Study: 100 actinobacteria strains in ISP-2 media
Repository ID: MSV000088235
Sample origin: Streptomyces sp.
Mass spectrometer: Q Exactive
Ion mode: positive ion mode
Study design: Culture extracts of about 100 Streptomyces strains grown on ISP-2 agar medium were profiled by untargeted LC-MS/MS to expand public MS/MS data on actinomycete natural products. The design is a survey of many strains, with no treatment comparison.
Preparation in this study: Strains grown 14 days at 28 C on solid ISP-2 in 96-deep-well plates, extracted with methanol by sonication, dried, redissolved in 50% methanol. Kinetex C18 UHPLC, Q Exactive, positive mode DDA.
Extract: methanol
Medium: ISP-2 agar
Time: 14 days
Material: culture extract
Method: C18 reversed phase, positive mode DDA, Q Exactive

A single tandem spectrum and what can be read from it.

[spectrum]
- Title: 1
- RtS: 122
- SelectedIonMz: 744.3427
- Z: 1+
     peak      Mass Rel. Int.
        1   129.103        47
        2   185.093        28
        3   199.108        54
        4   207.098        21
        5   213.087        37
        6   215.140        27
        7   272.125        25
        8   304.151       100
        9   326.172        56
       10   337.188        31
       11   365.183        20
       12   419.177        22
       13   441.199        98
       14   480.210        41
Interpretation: Small ions: 129.103 C6H13N2O+. No formula scored well. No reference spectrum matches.
